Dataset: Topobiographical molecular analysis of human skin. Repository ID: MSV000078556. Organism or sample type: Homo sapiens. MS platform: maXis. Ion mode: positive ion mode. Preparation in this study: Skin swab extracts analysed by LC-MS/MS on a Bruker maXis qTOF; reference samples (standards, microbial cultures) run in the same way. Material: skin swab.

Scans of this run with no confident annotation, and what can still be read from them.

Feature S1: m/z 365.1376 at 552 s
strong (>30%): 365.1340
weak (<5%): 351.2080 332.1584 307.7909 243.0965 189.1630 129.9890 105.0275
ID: Composition C20H22NaO5+; not identified further. This ion alone may not settle the call.

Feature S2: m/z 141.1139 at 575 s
strong (>30%): 141.1125 [precursor] 112.0865 [C5H10N3+ (CH3N lost)]
medium (5-30%): 100.1117
weak (<5%): 128.9572 121.0362 118.9713 113.0933
ID: Likely formula C6H12N4 ([M+H]+, ion C6H13N4+). This scan alone may not settle the call. (p = 0.85).
Chance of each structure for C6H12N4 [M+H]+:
- Methenamine, C1N2CN3CN1CN(C2)C3: 0.25
- none of these: 0.75

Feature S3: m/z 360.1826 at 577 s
strong (>30%): 163.0743 [C10H11O2+] 105.0311 [C7H5O+]
medium (5-30%): 164.0774 107.9664
weak (<5%): 358.1984 321.1201 165.0850 150.0651
ID: Likely Di(propylene glycol) dibenzoate, CC(COCC(C)OC(=O)c1ccccc1)OC(=O)c1ccccc1 or a close isomer (C20H22O5, [M+NH4]+). Likely class: Benzene and substituted derivatives. (p = 0.82).
Chance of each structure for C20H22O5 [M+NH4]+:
- Di(propylene glycol) dibenzoate, CC(COCC(C)OC(=O)c1ccccc1)OC(=O)c1ccccc1: 0.34
- 2-(2-benzoyloxypropoxy)propyl benzoate, CC(COC(=O)c1ccccc1)OCC(C)OC(=O)c1ccccc1: 0.14
- 2-(1-benzoyloxypropan-2-yloxy)propyl benzoate, CC(COC(=O)c1ccccc1)OC(C)COC(=O)c1ccccc1: 0.06
- 3-(3-benzoyloxypropoxy)propyl benzoate, O=C(OCCCOCCCOC(=O)c1ccccc1)c1ccccc1: 0.04
- none of these: 0.42

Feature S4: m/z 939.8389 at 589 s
strong (>30%): 604.5359 603.5363 [C39H71O4+]
medium (5-30%): 938.2057 936.4830 921.8048 885.7929 622.5487 605.5382 313.1155 265.2513 [C18H33O+] 239.1741 173.1487 165.1643 [C12H21+] 164.9205
ID: Likely formula C61H110O6 ([M+H]+, ion C61H111O6+). (p = 0.80)

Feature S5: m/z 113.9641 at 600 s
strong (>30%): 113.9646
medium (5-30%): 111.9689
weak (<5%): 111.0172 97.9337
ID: Reads as inorganic or metal-containing ion. (p = 0.80)
